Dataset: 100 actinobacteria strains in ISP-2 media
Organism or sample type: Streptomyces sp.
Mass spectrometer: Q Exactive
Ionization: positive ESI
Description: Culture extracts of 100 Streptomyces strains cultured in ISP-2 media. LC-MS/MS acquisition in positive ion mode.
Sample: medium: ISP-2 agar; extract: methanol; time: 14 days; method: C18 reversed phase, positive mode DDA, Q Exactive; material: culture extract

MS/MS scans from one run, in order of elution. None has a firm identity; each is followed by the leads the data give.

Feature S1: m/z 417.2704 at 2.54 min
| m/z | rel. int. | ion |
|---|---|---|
| 137.0457 | 367 | C5H5N4O+ |
| 159.0916 | 214 | C10H11N2+ |
| 159.1127 | 457 | C7H15N2O2+ |
| 173.1284 | 171 | C8H17N2O2+ |
| 185.1647 | 165 | C10H21N2O+ |
| 187.1076 | 708 | C8H15N2O3+ |
| 201.1231 | 262 | C9H17N2O3+ |
| 223.1077 | 153 | C11H15N2O3+ (C8H22N2O3 lost) |
| 229.1546 | 339 | C11H21N2O3+ (C8H16N2O3 lost) |
| 231.1702 | 999 | C11H23N2O3+ (C8H14N2O3 lost) |
| 262.0790 | 252 |  |
| 263.0814 | 153 |  |
| 268.1653 | 251 | C13H22N3O3+ (C6H15NO3 lost) |
| 282.1810 | 251 | C14H24N3O3+ (C5H13NO3 lost) |
Which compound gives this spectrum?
Best ion formula, uncertain: C19H37N4O6+. (p = 0.68)

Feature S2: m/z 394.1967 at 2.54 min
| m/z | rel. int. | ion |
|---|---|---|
| 102.0549 | 56 | C4H8NO2+ |
| 120.0807 | 782 | C8H10N+ |
| 136.0756 | 403 | C8H10NO+ |
| 183.1126 | 70 | C9H15N2O2+ |
| 186.0912 | 168 | C12H12NO+ |
| 229.1182 | 249 | C10H17N2O4+ (C9H11NO2 lost) |
| 235.1440 | 277 | C13H19N2O2+ (C6H9NO4 lost) |
| 247.1287 | 35 |  |
| 249.1232 | 999 | C13H17N2O3+ (C6H11NO3 lost) |
| 249.1593 | 219 | C14H21N2O2+ (C5H7NO4 lost) |
| 250.1268 | 69 |  |
| 263.1389 | 37 |  |
| 277.1181 | 338 | C14H17N2O4+ (C5H11NO2 lost) |
| 295.1649 | 59 | C15H23N2O4+ (C4H5NO2 lost) |
Which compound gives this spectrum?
Tentatively Glu-Phe-Val, CC(C)C(NC(=O)C(Cc1ccccc1)NC(=O)C(N)CCC(=O)O)C(=O)O or a related isomer (C19H27N3O6, [M+H]+). (p = 0.52).
Ranked candidates for C19H27N3O6 [M+H]+: Phe-Glu-Val, CC(C)C(NC(=O)C(CCC(=O)O)NC(=O)C(N)Cc1ccccc1)C(=O)O 0.24; Glu-Phe-Val, CC(C)C(NC(=O)C(Cc1ccccc1)NC(=O)C(N)CCC(=O)O)C(=O)O 0.08; other 0.68

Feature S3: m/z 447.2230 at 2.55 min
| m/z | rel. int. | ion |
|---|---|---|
| 130.0650 | 178 | C9H8N+ |
| 159.0916 | 307 | C10H11N2+ |
| 170.0599 | 222 | C11H8NO+ |
| 187.0864 | 89 | C11H11N2O+ |
| 187.1075 | 169 | C8H15N2O3+ |
| 200.1431 | 179 | C14H18N+ |
| 227.1541 | 106 | C15H19N2+ |
| 255.1489 | 702 | C16H19N2O+ (C6H12N2O5 lost) |
| 256.1525 | 64 |  |
| 261.1443 | 185 | C11H21N2O5+ (C11H10N2O lost) |
| 272.1754 | 999 | C16H22N3O+ (C6H9NO5 lost) |
| 273.1789 | 106 |  |
| 283.1438 | 174 | C17H19N2O2+ (C5H12N2O4 lost) |
| 300.1703 | 152 | C17H22N3O2+ (C5H9NO4 lost) |
What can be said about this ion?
Tentatively CC(C)CC(NC(=O)C(N)Cc1c[nH]c2ccccc12)C(=O)NC(CCC(=O)O)C(=O)O or a related isomer (C22H30N4O6, [M+H]+). Class: Polypeptides. (p = 0.52).
Ranked candidates for C22H30N4O6 [M+H]+: CC(C)CC(NC(=O)C(N)Cc1c[nH]c2ccccc12)C(=O)NC(CCC(=O)O)C(=O)O 0.26; CCC(C)C(NC(=O)C(N)Cc1c[nH]c2ccccc12)C(=O)NC(CCC(=O)O)C(=O)O 0.07; other 0.67

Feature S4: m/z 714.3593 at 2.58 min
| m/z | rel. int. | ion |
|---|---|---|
| 217.1181 | 19 |  |
| 229.1545 | 33 | C11H21N2O3+ |
| 414.1450 | 14 |  |
| 454.1505 | 19 |  |
| 496.2343 | 33 |  |
| 514.2440 | 67 |  |
| 554.2494 | 12 |  |
| 578.2386 | 21 |  |
| 596.2495 | 63 | C28H39N5NaO6S+ (C5H14N2O lost) |
| 597.2529 | 10 |  |
| 614.2596 | 18 | C28H41N5NaO7S+ (C5H12N2 lost) |
| 696.3501 | 116 | C33H51N7NaO6S+ (H2O lost) |
| 697.3379 | 41 | C33H50N6NaO7S+ (NH3 lost) |
| 714.3604 | 999 | precursor |
Which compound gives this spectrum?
Best ion formula, uncertain: C33H53N7NaO7S+. (p = 0.51)

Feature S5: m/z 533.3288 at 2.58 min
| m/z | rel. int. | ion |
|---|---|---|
| 100.0392 | 34 |  |
| 102.0912 | 22 |  |
| 119.1178 | 24 |  |
| 201.1231 | 240 | C9H17N2O3+ |
| 215.1024 | 999 | C9H15N2O4+ |
| 216.1060 | 45 |  |
| 279.1335 | 32 |  |
| 319.2336 | 225 | C14H31N4O4+ |
| 320.2372 | 21 |  |
| 333.2127 | 44 | C14H29N4O5+ |
| 415.2183 | 94 | C18H31N4O7+ (C5H14N2O lost) |
| 533.3287 | 329 | precursor |
Identity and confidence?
Ion C23H45N6O8+, likely [M+H]+ of C23H44N6O8; structure open. Class: Fatty Acyls. (p = 1.00).
Ranked candidates for C23H44N6O8 [M+H]+: NCCCCCN(O)C(=O)CCC(=O)NCCCCCN(O)C(=O)CCC(=O)NCCCCC[N+](=O)[O-] 0.30; NCCCCCN(O)C(=O)CCC(O)=NCCCCCN(O)C(=O)CCC(O)=NCCCCN(O)C=O (in silico) 0.04; other 0.66

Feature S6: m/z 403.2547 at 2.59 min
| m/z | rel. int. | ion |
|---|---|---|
| 131.0814 | 397 | C5H11N2O2+ |
| 132.1018 | 121 | C6H14NO2+ |
| 143.1178 | 130 | C7H15N2O+ |
| 159.0763 | 754 | C6H11N2O3+ |
| 171.1127 | 175 | C8H15N2O2+ |
| 172.1160 | 107 |  |
| 187.1439 | 636 | C9H19N2O2+ |
| 201.1231 | 298 | C9H17N2O3+ |
| 215.1388 | 111 | C10H19N2O3+ (C8H16N2O3 lost) |
| 227.1388 | 285 | C11H19N2O3+ (C7H16N2O3 lost) |
| 245.1857 | 999 | C12H25N2O3+ (C6H10N2O3 lost) |
| 254.1497 | 210 | C12H20N3O3+ (C6H15NO3 lost) |
| 272.1602 | 327 | C12H22N3O4+ (C6H13NO2 lost) |
| 285.1805 | 146 | C14H25N2O4+ (C4H10N2O2 lost) |
What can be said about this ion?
Best ion formula, uncertain: C18H35N4O6+. (p = 0.86).
Ranked candidates for C18H34N4O6 [M+H]+: CC(C)CC(N)C(=O)NCC(=O)NC(C(=O)NC(CC(C)C)C(=O)O)C(C)O 0.10; other 0.90

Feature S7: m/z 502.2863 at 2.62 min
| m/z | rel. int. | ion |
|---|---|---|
| 171.1127 | 267 | C8H15N2O2+ |
| 185.1648 | 433 | C10H21N2O+ |
| 201.1232 | 600 | C9H17N2O3+ |
| 203.1024 | 999 | C8H15N2O4+ |
| 213.1596 | 341 | C11H21N2O2+ |
| 240.0977 | 343 | C10H14N3O4+ |
| 245.1859 | 204 | C12H25N2O3+ |
| 258.1083 | 314 | C10H16N3O5+ |
| 263.1389 | 269 | C14H19N2O3+ |
| 270.1810 | 446 | C13H24N3O3+ |
| 272.1239 | 791 | C11H18N3O5+ |
| 369.1919 | 231 |  |
| 387.2024 | 437 |  |
| 401.2392 | 214 | C18H33N4O6+ (C4H7NO2 lost) |
Best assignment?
Best ion formula, uncertain: C22H40N5O8+. (p = 0.67)

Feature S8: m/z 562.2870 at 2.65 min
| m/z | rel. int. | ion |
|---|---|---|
| 101.0709 | 43 | C4H9N2O+ |
| 120.0807 | 72 | C8H10N+ |
| 169.0970 | 97 | C8H13N2O2+ |
| 185.1647 | 53 | C10H21N2O+ |
| 201.1232 | 89 | C9H17N2O3+ |
| 215.1389 | 999 | C10H19N2O3+ |
| 216.1425 | 53 |  |
| 243.1338 | 98 | C11H19N2O4+ |
| 249.1232 | 84 | C13H17N2O3+ |
| 263.1389 | 175 | C14H19N2O3+ |
| 264.1425 | 47 |  |
| 277.1181 | 217 | C14H17N2O4+ |
| 286.1759 | 196 | C13H24N3O4+ |
| 319.2337 | 50 | C14H31N4O4+ |
Annotation?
Ion C24H44N5O8S+, likely [M+H]+ of C24H43N5O8S; structure open. This scan alone may not settle the call. (p = 0.75)

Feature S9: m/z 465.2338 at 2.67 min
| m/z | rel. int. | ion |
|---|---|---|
| 120.0807 | 392 | C8H10N+ |
| 136.0756 | 999 | C8H10NO+ |
| 143.1178 | 154 | C7H15N2O+ |
| 166.0862 | 124 | C9H12NO2+ |
| 171.1127 | 192 | C8H15N2O2+ |
| 171.1490 | 117 | C9H19N2O+ |
| 191.1177 | 142 | C11H15N2O+ |
| 205.0971 | 168 | C11H13N2O2+ |
| 219.1127 | 169 | C12H15N2O2+ |
| 261.1439 | 140 | C11H21N2O5+ |
| 267.1337 | 194 | C13H19N2O4+ (C9H14N2O3 lost) |
| 289.1333 | 189 | C19H17N2O+ (C3H16N2O6 lost) |
| 295.1650 | 423 | C15H23N2O4+ (C7H10N2O3 lost) |
| 306.1599 | 170 | C19H20N3O+ (C3H13NO6 lost) |
Which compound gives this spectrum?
Best ion formula, uncertain: C22H33N4O7+. (p = 0.59)

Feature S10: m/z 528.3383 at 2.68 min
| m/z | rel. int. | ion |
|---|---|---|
| 183.1491 | 705 | C10H19N2O+ |
| 187.1076 | 167 | C8H15N2O3+ |
| 203.1024 | 171 | C8H15N2O4+ |
| 211.1440 | 999 | C11H19N2O2+ |
| 215.1389 | 577 | C10H19N2O3+ |
| 229.1546 | 470 | C11H21N2O3+ |
| 231.0974 | 253 | C9H15N2O5+ |
| 245.1131 | 159 | C10H17N2O5+ |
| 284.1240 | 180 | C12H18N3O5+ |
| 284.1394 | 142 | C16H18N3O2+ |
| 302.1706 | 195 | C13H24N3O5+ |
| 328.2229 | 382 | C16H30N3O4+ |
| 358.1971 | 445 | C16H28N3O6+ (C9H18N2O lost) |
| 415.2185 | 304 | C18H31N4O7+ (C7H15N lost) |
What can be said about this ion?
Best ion formula, uncertain: C25H46N5O7+. (p = 0.59)

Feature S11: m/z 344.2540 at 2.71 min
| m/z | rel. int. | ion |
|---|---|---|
| 132.1017 | 25 |  |
| 185.1646 | 999 | C10H21N2O+ (C7H13NO3 lost) |
| 186.1679 | 43 |  |
| 199.1801 | 50 | C11H23N2O+ (C6H11NO3 lost) |
| 213.1594 | 296 | C11H21N2O2+ (C6H13NO2 lost) |
| 231.1700 | 47 | C11H23N2O3+ (C6H11NO lost) |
| 245.1856 | 122 | C12H25N2O3+ (C5H9NO lost) |
What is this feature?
Tentatively Ile-Val-Leu, CCC(C)C(N)C(=O)NC(C(=O)NC(CC(C)C)C(=O)O)C(C)C or a related isomer (C17H33N3O4, [M+H]+). Class: Polypeptides. (p = 0.51)

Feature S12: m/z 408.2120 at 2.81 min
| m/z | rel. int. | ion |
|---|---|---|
| 120.0807 | 540 | C8H10N+ |
| 166.0862 | 850 | C9H12NO2+ |
| 167.0895 | 124 |  |
| 196.1443 | 434 | C10H18N3O+ |
| 197.1283 | 445 | C10H17N2O2+ |
| 197.1477 | 92 |  |
| 214.1548 | 251 | C10H20N3O2+ (C10H10O4 lost) |
| 215.1390 | 999 | C10H19N2O3+ (C10H11NO3 lost) |
| 224.1393 | 300 | C11H18N3O2+ (C9H12O4 lost) |
| 231.1127 | 129 | C13H15N2O2+ (C7H15NO4 lost) |
| 243.1338 | 435 | C11H19N2O4+ (C9H11NO2 lost) |
| 277.1181 | 354 | C14H17N2O4+ (C6H13NO2 lost) |
| 389.2180 | 144 |  |
| 390.2217 | 97 |  |
Which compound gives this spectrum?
Tentatively Glu-Leu-Phe, CC(C)CC(NC(=O)C(N)CCC(=O)O)C(=O)NC(Cc1ccccc1)C(=O)O or a related isomer (C20H29N3O6, [M+H]+). Class: Polypeptides. (p = 0.52).
Ranked candidates for C20H29N3O6 [M+H]+: Glu-Leu-Phe, CC(C)CC(NC(=O)C(N)CCC(=O)O)C(=O)NC(Cc1ccccc1)C(=O)O 0.26; other 0.74

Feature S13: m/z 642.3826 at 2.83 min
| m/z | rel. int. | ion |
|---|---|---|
| 120.0807 | 185 | C8H10N+ |
| 129.1021 | 131 | C6H13N2O+ |
| 214.1186 | 293 | C9H16N3O3+ |
| 217.1183 | 967 | C9H17N2O4+ |
| 225.1597 | 270 | C12H21N2O2+ |
| 229.1546 | 151 | C11H21N2O3+ |
| 299.2076 | 629 | C14H27N4O3+ |
| 313.1869 | 156 |  |
| 316.1866 | 146 |  |
| 324.2280 | 258 | C17H30N3O3+ |
| 327.2025 | 999 |  |
| 381.2495 | 314 |  |
| 398.2761 | 889 |  |
| 426.2708 | 346 |  |
Identity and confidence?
Best ion formula, uncertain: C29H52N7O9+. This spectrum alone may not be enough to confirm it. (p = 0.63)

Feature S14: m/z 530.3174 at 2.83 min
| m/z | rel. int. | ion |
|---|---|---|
| 120.0808 | 221 | C8H10N+ |
| 169.1335 | 89 | C9H17N2O+ |
| 171.1127 | 114 | C8H15N2O2+ |
| 173.1284 | 116 | C8H17N2O2+ |
| 185.1648 | 124 | C10H21N2O+ |
| 201.1232 | 295 | C9H17N2O3+ |
| 213.1597 | 136 | C11H21N2O2+ |
| 217.1183 | 999 | C9H17N2O4+ |
| 221.1284 | 162 | C12H17N2O2+ |
| 229.1184 | 123 | C10H17N2O4+ |
| 231.0975 | 262 | C9H15N2O5+ |
| 281.1130 | 89 | C13H17N2O5+ |
| 300.1553 | 92 | C13H22N3O5+ |
| 316.1291 | 93 |  |
What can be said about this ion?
Ion C24H44N5O8+, likely [M+H]+ of C24H43N5O8; structure open. This scan alone may not settle the call. (p = 0.88)

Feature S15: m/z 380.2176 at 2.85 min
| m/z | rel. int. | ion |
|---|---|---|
| 101.0709 | 57 | C4H9N2O+ |
| 120.0807 | 78 | C8H10N+ |
| 142.1225 | 26 |  |
| 143.1178 | 26 |  |
| 166.0861 | 62 | C9H12NO2+ |
| 187.1439 | 999 | C9H19N2O2+ (C10H11NO3 lost) |
| 188.1473 | 51 |  |
| 215.1389 | 182 | C10H19N2O3+ (C9H11NO2 lost) |
| 221.1283 | 363 | C12H17N2O2+ (C7H13NO3 lost) |
| 222.1317 | 25 |  |
| 249.1231 | 43 | C13H17N2O3+ (C6H13NO2 lost) |
| 267.1336 | 20 |  |
| 279.1700 | 45 | C15H23N2O3+ (C4H7NO2 lost) |
What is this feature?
Tentatively Thr-Leu-Phe, CC(C)CC(NC(=O)C(N)C(C)O)C(=O)NC(Cc1ccccc1)C(=O)O or a related isomer (C19H29N3O5, [M+H]+). Class: Polypeptides. (p = 0.52).
Ranked candidates for C19H29N3O5 [M+H]+: Thr-Leu-Phe, CC(C)CC(NC(=O)C(N)C(C)O)C(=O)NC(Cc1ccccc1)C(=O)O 0.17; Thr-Ile-Phe, CCC(C)C(NC(=O)C(N)C(C)O)C(=O)NC(Cc1ccccc1)C(=O)O 0.08; other 0.75

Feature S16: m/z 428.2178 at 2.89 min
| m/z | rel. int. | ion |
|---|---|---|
| 120.0807 | 44 | C8H10N+ |
| 136.0756 | 541 | C8H10NO+ |
| 166.0862 | 56 | C9H12NO2+ |
| 199.1439 | 24 |  |
| 229.1546 | 20 |  |
| 235.1440 | 999 | C13H19N2O2+ (C10H11NO3 lost) |
| 236.1475 | 70 |  |
| 263.1389 | 115 | C14H19N2O3+ (C9H11NO2 lost) |
| 265.1545 | 48 | C14H21N2O3+ (C9H9NO2 lost) |
Annotation?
Tentatively Tyr-Val-Phe, CC(C)C(NC(=O)C(N)Cc1ccc(O)cc1)C(=O)NC(Cc1ccccc1)C(=O)O or a related isomer (C23H29N3O5, [M+H]+). (p = 0.68).
Ranked candidates for C23H29N3O5 [M+H]+: Tyr-Val-Phe, CC(C)C(NC(=O)C(N)Cc1ccc(O)cc1)C(=O)NC(Cc1ccccc1)C(=O)O 0.68; other 0.32

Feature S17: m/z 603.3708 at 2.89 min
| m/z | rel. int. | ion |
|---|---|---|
| 144.1018 | 44 | C7H14NO2+ |
| 154.0861 | 28 |  |
| 161.1284 | 103 | C7H17N2O2+ |
| 165.1021 | 49 | C9H13N2O+ |
| 183.1127 | 39 |  |
| 201.1232 | 839 | C9H17N2O3+ |
| 202.1266 | 45 |  |
| 243.1338 | 999 | C11H19N2O4+ |
| 244.1375 | 53 |  |
| 283.1286 | 48 | C13H19N2O5+ |
| 361.2443 | 374 | C16H33N4O5+ |
| 362.2477 | 33 |  |
| 401.2392 | 73 | C18H33N4O6+ |
| 443.2497 | 61 | C20H35N4O7+ (C7H16N2O2 lost) |
Best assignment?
[M+H]+ of C27H50N6O9; probably CC(=O)NCCCCCN(O)C(=O)CCC(=O)NCCCCCN(O)C(=O)CCC(=O)NCCCCCN(O)C(C)=O or a near isomer. Class: Fatty Acyls. (p = 0.73).
Ranked candidates for C27H50N6O9 [M+H]+: CC(=O)NCCCCCN(O)C(=O)CCC(=O)NCCCCCN(O)C(=O)CCC(=O)NCCCCCN(O)C(C)=O 0.19; other 0.81

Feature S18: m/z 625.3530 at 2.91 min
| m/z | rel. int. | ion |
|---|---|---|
| 183.1490 | 23 | C10H19N2O+ |
| 211.1438 | 18 | C11H19N2O2+ |
| 215.1388 | 17 | C10H19N2O3+ |
| 231.0973 | 48 |  |
| 235.1075 | 23 | C12H15N2O3+ |
| 263.1386 | 16 | C14H19N2O3+ |
| 282.1811 | 23 | C14H24N3O3+ |
| 365.2156 | 67 |  |
| 383.2261 | 19 |  |
| 424.2246 | 21 |  |
| 483.2422 | 23 | C20H36N4NaO8+ (C7H14N2O lost) |
| 524.3239 | 24 |  |
| 565.3314 | 32 | C25H46N6NaO7+ (C2H4O2 lost) |
| 625.3502 | 999 | precursor |
Annotation?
Tentatively CC(=O)NCCCCCN(O)C(=O)CCC(=O)NCCCCCN(O)C(=O)CCC(=O)NCCCCCN(O)C(C)=O or a related isomer (C27H50N6O9, [M+Na]+). (p = 0.57).
Ranked candidates for C27H50N6O9 [M+Na]+: CC(=O)NCCCCCN(O)C(=O)CCC(=O)NCCCCCN(O)C(=O)CCC(=O)NCCCCCN(O)C(C)=O 0.43; other 0.57

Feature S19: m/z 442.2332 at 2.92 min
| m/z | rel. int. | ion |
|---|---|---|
| 120.0807 | 496 | C8H10N+ |
| 182.0810 | 58 | C9H12NO3+ |
| 183.1491 | 30 |  |
| 185.1647 | 99 | C10H21N2O+ |
| 199.1803 | 68 | C11H23N2O+ |
| 213.1595 | 37 |  |
| 215.1389 | 659 | C10H19N2O3+ |
| 216.1426 | 101 |  |
| 229.1546 | 999 | C11H21N2O3+ |
| 230.1582 | 186 |  |
| 233.1646 | 751 | C14H21N2O+ |
| 234.1681 | 55 |  |
| 261.1595 | 87 | C15H21N2O2+ (C9H11NO3 lost) |
| 295.1650 | 57 | C15H23N2O4+ (C9H9NO lost) |
Best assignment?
Best ion formula, uncertain: C24H32N3O5+. (p = 0.53)

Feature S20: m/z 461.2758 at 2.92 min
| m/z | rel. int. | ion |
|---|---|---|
| 120.0807 | 73 | C8H10N+ |
| 171.1490 | 31 |  |
| 215.1389 | 999 | C10H19N2O3+ |
| 216.1424 | 51 |  |
| 219.1489 | 121 | C13H19N2O+ |
| 247.1438 | 30 |  |
| 263.1387 | 390 | C14H19N2O3+ (C10H18N2O2 lost) |
| 264.1422 | 37 |  |
Annotation?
Best ion formula, uncertain: C24H37N4O5+. (p = 0.55)

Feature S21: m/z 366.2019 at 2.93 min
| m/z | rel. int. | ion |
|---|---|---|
| 120.0807 | 82 | C8H10N+ |
| 166.0861 | 121 | C9H12NO2+ |
| 173.1283 | 999 | C8H17N2O2+ (C10H11NO3 lost) |
| 174.1315 | 40 |  |
| 201.1231 | 149 | C9H17N2O3+ (C9H11NO2 lost) |
Identity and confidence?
Tentatively Thr-Val-Phe, CC(C)C(NC(=O)C(N)C(C)O)C(=O)NC(Cc1ccccc1)C(=O)O or a related isomer (C18H27N3O5, [M+H]+). Class: Polypeptides. (p = 0.53).
Ranked candidates for C18H27N3O5 [M+H]+: Thr-Val-Phe, CC(C)C(NC(=O)C(N)C(C)O)C(=O)NC(Cc1ccccc1)C(=O)O 0.32; other 0.68

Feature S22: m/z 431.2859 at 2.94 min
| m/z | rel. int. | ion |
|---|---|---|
| 132.1018 | 136 | C6H14NO2+ |
| 143.1178 | 356 | C7H15N2O+ |
| 159.1128 | 368 | C7H15N2O2+ |
| 171.1127 | 194 | C8H15N2O2+ |
| 173.1284 | 909 | C8H17N2O2+ |
| 185.1647 | 114 | C10H21N2O+ |
| 187.1076 | 441 | C8H15N2O3+ |
| 201.1232 | 999 | C9H17N2O3+ |
| 231.1702 | 794 | C11H23N2O3+ |
| 243.1338 | 298 | C11H19N2O4+ (C9H20N2O2 lost) |
| 245.1858 | 402 | C12H25N2O3+ (C8H14N2O3 lost) |
| 255.1701 | 93 | C13H23N2O3+ (C7H16N2O3 lost) |
| 282.1811 | 90 | C14H24N3O3+ (C6H15NO3 lost) |
| 300.1916 | 153 | C14H26N3O4+ (C6H13NO2 lost) |
Annotation?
Ion C20H39N4O6+, likely [M+H]+ of C20H38N4O6; structure open. (p = 0.90).
Ranked candidates for C20H38N4O6 [M+H]+: CC(C)CC(NC(=O)C(NC(=O)C(NC(=O)C(N)C(C)O)C(C)C)C(C)C)C(=O)O (in silico) 0.08; CCC(C)C(NC(=O)C(NC(=O)C(NC(=O)C(N)C(C)O)C(C)C)C(C)C)C(=O)O (in silico) 0.06; other 0.86

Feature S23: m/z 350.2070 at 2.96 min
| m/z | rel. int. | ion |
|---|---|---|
| 120.0806 | 125 | C8H10N+ |
| 157.1334 | 999 | C8H17N2O+ (C10H11NO3 lost) |
| 158.1365 | 45 |  |
| 166.0860 | 190 | C9H12NO2+ (C9H16N2O2 lost) |
| 185.1281 | 217 | C9H17N2O2+ (C9H11NO2 lost) |
| 279.1699 | 41 | C15H23N2O3+ (C3H5NO lost) |
Annotation?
Tentatively Ala-Leu-Phe, CC(C)CC(NC(=O)C(C)N)C(=O)NC(Cc1ccccc1)C(=O)O or a related isomer (C18H27N3O4, [M+H]+). (p = 0.51)

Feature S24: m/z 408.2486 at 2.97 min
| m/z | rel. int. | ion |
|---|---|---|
| 120.0807 | 688 | C8H10N+ |
| 121.0840 | 94 |  |
| 132.1018 | 33 |  |
| 136.0756 | 535 | C8H10NO+ |
| 166.0862 | 194 | C9H12NO2+ |
| 197.1283 | 96 | C10H17N2O2+ |
| 215.1389 | 162 | C10H19N2O3+ (C11H15NO2 lost) |
| 231.1126 | 33 |  |
| 245.1859 | 56 | C12H25N2O3+ (C9H9NO2 lost) |
| 249.1596 | 999 | C14H21N2O2+ (C7H13NO3 lost) |
| 250.1630 | 74 |  |
| 277.1543 | 100 | C15H21N2O3+ (C6H13NO2 lost) |
| 279.1701 | 93 | C15H23N2O3+ (C6H11NO2 lost) |
| 280.1738 | 30 |  |
Annotation?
Tentatively Neurotensin 11-13, CCC(C)C(NC(=O)C(N)Cc1ccc(O)cc1)C(=O)NC(CC(C)C)C(=O)O or a related isomer (C21H33N3O5, [M+H]+). (p = 0.52).
Ranked candidates for C21H33N3O5 [M+H]+: Tyr-Leu-Leu, CC(C)CC(NC(=O)C(CC(C)C)NC(=O)C(N)Cc1ccc(O)cc1)C(=O)O 0.07; Neurotensin 11-13, CCC(C)C(NC(=O)C(N)Cc1ccc(O)cc1)C(=O)NC(CC(C)C)C(=O)O 0.04; other 0.89

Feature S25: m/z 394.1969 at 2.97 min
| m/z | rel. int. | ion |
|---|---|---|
| 120.0807 | 743 | C8H10N+ |
| 121.0840 | 30 |  |
| 132.1018 | 98 | C6H14NO2+ |
| 166.0861 | 30 |  |
| 175.0864 | 65 | C10H11N2O+ |
| 191.1177 | 87 | C11H15N2O+ |
| 200.1391 | 58 | C9H18N3O2+ (C10H10O4 lost) |
| 201.1231 | 134 | C9H17N2O3+ (C10H11NO3 lost) |
| 217.0970 | 360 | C12H13N2O2+ (C7H15NO4 lost) |
| 229.1182 | 46 | C10H17N2O4+ (C9H11NO2 lost) |
| 235.1075 | 999 | C12H15N2O3+ (C7H13NO3 lost) |
| 236.1111 | 66 |  |
| 247.1286 | 173 | C10H19N2O5+ (C9H9NO lost) |
| 263.1024 | 296 | C13H15N2O4+ (C6H13NO2 lost) |
Identity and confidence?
Ion C19H28N3O6+, likely [M+H]+ of C19H27N3O6; structure open. (p = 0.96).
Ranked candidates for C19H27N3O6 [M+H]+: Asp-Phe-Leu, CC(C)CC(NC(=O)C(Cc1ccccc1)NC(=O)C(N)CC(=O)O)C(=O)O 0.11; Asp-Phe-Ile, CCC(C)C(NC(=O)C(Cc1ccccc1)NC(=O)C(N)CC(=O)O)C(=O)O 0.08; other 0.81

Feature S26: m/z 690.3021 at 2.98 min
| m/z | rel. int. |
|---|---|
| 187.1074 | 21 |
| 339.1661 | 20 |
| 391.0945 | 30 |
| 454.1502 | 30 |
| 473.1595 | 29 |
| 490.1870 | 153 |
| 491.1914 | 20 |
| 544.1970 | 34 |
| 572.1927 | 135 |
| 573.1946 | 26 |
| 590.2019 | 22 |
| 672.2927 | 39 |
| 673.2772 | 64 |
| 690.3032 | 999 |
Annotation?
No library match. Tentative formulas, best first: C37H44N3O10+ (95% of fragment height). Neutral losses: NH3 to 673.2772, H2O to 672.2927.

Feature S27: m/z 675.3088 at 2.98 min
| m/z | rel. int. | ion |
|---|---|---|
| 159.0916 | 999 | C10H11N2+ |
| 172.0714 | 112 | C6H10N3O3+ |
| 187.0714 | 101 | C7H11N2O4+ |
| 187.0864 | 125 | C11H11N2O+ |
| 284.1027 | 331 | C15H14N3O3+ |
| 285.1555 | 107 |  |
| 286.1395 | 103 | C12H20N3O5+ |
| 301.1293 | 332 |  |
| 303.1659 | 105 | C12H23N4O5+ |
| 373.1505 | 108 |  |
| 426.2137 | 115 |  |
| 455.1919 | 198 |  |
| 472.2186 | 205 |  |
| 675.3105 | 127 | precursor |
Best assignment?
Best ion formula, uncertain: C30H43N8O10+. (p = 0.57)

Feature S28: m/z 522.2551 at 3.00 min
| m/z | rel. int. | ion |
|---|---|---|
| 120.0806 | 582 | C8H10N+ |
| 166.0861 | 318 | C9H12NO2+ |
| 177.1021 | 380 | C10H13N2O+ |
| 187.0711 | 582 | C7H11N2O4+ |
| 200.1391 | 999 | C9H18N3O2+ |
| 201.1231 | 677 | C9H17N2O3+ |
| 211.1076 | 297 | C10H15N2O3+ |
| 219.1491 | 383 | C13H19N2O+ |
| 228.1341 | 749 | C10H18N3O3+ |
| 229.1181 | 315 | C10H17N2O4+ |
| 262.1183 | 378 | C13H16N3O3+ |
| 263.1387 | 311 | C14H19N2O3+ |
| 277.1180 | 898 | C14H17N2O4+ |
| 357.1765 | 361 | C15H25N4O6+ (C9H11NO2 lost) |
What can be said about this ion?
Best ion formula, uncertain: C24H36N5O8+. (p = 0.80).
Ranked candidates for C24H35N5O8 [M+H]+: CC(=O)NC(CO)C(=O)NC(CC(C)C)C(=O)NC(CC(N)=O)C(=O)NC(Cc1ccccc1)C(=O)O 0.09; CC(C)C(NC(=O)C(N)CCC(N)=O)C(=O)NC(CCC(=O)O)C(=O)NC(Cc1ccccc1)C(=O)O (in silico) 0.03; other 0.88

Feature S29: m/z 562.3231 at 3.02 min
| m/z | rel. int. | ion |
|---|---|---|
| 171.1490 | 78 | C9H19N2O+ |
| 187.1075 | 70 | C8H15N2O3+ |
| 199.1075 | 89 | C9H15N2O3+ |
| 199.1439 | 170 | C10H19N2O2+ |
| 201.1230 | 109 | C9H17N2O3+ |
| 243.1338 | 107 | C11H19N2O4+ |
| 245.1130 | 176 | C10H17N2O5+ |
| 261.1444 | 192 | C11H21N2O5+ |
| 263.1388 | 999 | C14H19N2O3+ |
| 264.1424 | 90 |  |
| 274.1183 | 239 | C14H16N3O3+ |
| 284.1026 | 140 | C15H14N3O3+ |
| 302.1133 | 378 | C15H16N3O4+ |
| 364.1863 | 192 | C18H26N3O5+ (C10H18N2O2 lost) |
Best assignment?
Best ion formula, uncertain: C28H44N5O7+. (p = 0.56)
